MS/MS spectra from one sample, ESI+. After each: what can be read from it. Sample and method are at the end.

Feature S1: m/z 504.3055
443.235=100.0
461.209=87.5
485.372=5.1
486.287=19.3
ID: The ion is C23H48NNaO7P+. A better scan would help confirm this. Some main peaks are unassigned, so the spectrum may be mixed. Observed at 9.3 min.

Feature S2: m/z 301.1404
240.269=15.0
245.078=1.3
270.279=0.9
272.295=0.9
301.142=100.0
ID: Ion formula probably C16H22NaO4+. Observed at 9.4 min.

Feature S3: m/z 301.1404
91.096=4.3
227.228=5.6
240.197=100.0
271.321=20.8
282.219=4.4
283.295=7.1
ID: The ion is C16H22NaO4+. A better scan would help confirm this. Some main peaks are unassigned, so the spectrum may be mixed. Observed at 9.4 min.

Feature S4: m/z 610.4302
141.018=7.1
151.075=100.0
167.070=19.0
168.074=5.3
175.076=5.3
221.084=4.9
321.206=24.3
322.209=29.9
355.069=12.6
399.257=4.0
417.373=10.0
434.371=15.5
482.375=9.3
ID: Ion C34H60NO8+, likely [M+NH4]+ of C34H56O8; structure open. Class: Prenol lipids. Estimated probability 0.88. Observed at 9.4 min.
Peak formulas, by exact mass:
m/z 141.018 C6H5O4+
m/z 151.075 C9H11O2+
m/z 167.070 C9H11O3+
m/z 175.076 C11H11O2+
m/z 321.206 C19H29O4+
m/z 417.373 C28H49O2+ (C6H11NO6 lost)
Ranked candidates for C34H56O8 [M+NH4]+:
Cc1c(OC2OC(C(=O)O)C(O)C(O)C2O)cc2c(c1C)OC(C)(CCCC(C)CCCC(C)CCCC(C)C)CC2 (in silico), p=14%
not listed, p=86%

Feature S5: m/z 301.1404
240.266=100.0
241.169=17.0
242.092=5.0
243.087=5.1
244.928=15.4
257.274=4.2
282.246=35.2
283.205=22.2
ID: Ion formula probably C16H22NaO4+. A better scan would help confirm this. Observed at 9.5 min.

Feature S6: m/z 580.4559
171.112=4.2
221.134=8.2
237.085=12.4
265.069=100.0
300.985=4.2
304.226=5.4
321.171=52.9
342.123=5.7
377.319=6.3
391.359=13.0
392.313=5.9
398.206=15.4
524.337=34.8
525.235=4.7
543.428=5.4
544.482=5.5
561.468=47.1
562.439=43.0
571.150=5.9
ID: Ion formula probably C34H62NO6+. Observed at 9.6 min.

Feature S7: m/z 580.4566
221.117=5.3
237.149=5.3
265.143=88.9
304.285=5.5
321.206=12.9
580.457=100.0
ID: Ion formula probably C34H62NO6+. A better scan would help confirm this. Estimated probability 0.58. Observed at 9.8 min.
Peak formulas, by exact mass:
m/z 221.117 C13H17O3+
m/z 237.149 C14H21O3+
m/z 265.143 C15H21O4+
m/z 304.285 C17H38NO3+
m/z 321.206 C19H29O4+
m/z 580.457 C34H62NO6+ precursor

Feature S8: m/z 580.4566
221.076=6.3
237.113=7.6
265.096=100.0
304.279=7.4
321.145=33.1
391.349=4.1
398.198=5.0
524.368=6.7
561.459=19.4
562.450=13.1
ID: Ion formula probably C34H62NO6+. A better scan would help confirm this. Observed at 9.8 min.

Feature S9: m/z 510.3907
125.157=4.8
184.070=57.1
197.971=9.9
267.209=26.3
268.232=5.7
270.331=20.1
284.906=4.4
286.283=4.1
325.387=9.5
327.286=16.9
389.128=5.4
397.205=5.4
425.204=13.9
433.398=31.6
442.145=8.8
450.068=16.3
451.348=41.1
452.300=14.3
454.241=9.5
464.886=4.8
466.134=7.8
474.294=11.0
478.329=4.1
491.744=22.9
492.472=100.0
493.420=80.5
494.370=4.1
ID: Ion formula probably C26H57NO6P+. Some main peaks are unassigned, so the spectrum may be mixed. Observed at 9.9 min.

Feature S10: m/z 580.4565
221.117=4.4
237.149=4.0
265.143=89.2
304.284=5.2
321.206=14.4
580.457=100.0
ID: Ion formula probably C34H62NO6+. A better scan would help confirm this. Estimated probability 0.69. Observed at 9.9 min.
Peak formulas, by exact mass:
m/z 221.117 C13H17O3+
m/z 237.149 C14H21O3+
m/z 265.143 C15H21O4+
m/z 304.284 C17H38NO3+
m/z 321.206 C19H29O4+
m/z 580.457 C34H62NO6+ precursor

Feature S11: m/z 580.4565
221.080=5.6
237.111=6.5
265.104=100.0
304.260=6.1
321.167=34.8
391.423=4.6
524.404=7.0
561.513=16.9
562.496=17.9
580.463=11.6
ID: Ion formula probably C34H62NO6+. A better scan would help confirm this. Observed at 9.9 min.

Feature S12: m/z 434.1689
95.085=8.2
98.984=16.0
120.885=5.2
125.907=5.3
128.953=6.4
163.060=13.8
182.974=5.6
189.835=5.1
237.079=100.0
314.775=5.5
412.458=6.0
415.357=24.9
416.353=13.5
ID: Small ions: 163.060 C6H11O5+, 95.085 C7H11+. Observed at 10.0 min.

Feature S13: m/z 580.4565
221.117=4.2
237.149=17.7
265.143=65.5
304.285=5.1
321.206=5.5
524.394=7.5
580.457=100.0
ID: Ion formula probably C34H62NO6+. A better scan would help confirm this. Estimated probability 0.57. Observed at 10.1 min.
Peak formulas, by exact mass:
m/z 221.117 C13H17O3+
m/z 237.149 C14H21O3+
m/z 265.143 C15H21O4+
m/z 304.285 C17H38NO3+
m/z 321.206 C19H29O4+
m/z 524.394 C30H54NO6+ (C4H8 lost)
m/z 580.457 C34H62NO6+ precursor

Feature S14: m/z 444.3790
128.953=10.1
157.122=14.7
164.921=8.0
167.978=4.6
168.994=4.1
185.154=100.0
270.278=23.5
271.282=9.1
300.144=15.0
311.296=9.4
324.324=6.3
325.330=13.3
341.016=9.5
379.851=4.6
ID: Small ions: 157.122 C9H17O2+. Candidate ion formulas, none certain: C24H50N3O4+ 0.08. Observed at 10.2 min.

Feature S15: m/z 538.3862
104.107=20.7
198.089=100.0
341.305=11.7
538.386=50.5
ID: Ion C27H57NO7P+, likely [M+H]+ of C27H56NO7P; structure open. Class: Glycerophospholipids. Estimated probability 0.87. Observed at 10.6 min.
Peak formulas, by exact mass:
m/z 104.107 C5H14NO+
m/z 198.089 C6H17NO4P+
m/z 341.305 C21H41O3+ (C6H16NO4P lost)
m/z 538.386 C27H57NO7P+ precursor
Ranked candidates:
CCCCCCCCCCCCCCCCOCC(COP(=O)([O-])OCCC[N+](C)(C)C)OC(C)=O as [M+H]+, p=7%
CCCCCCCCCCCCCCCCOCC(COP(=O)(OC)OCC[N+](C)(C)C)OC(C)=O as [M]+, p=4%
CCCCCCCCCCCCCCCCCC(=O)OCC(O)COP(=O)([O-])OCCC[N+](C)(C)C as [M+H]+, p=4%
not listed, p=85%

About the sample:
Organism: Homo sapiens
Sample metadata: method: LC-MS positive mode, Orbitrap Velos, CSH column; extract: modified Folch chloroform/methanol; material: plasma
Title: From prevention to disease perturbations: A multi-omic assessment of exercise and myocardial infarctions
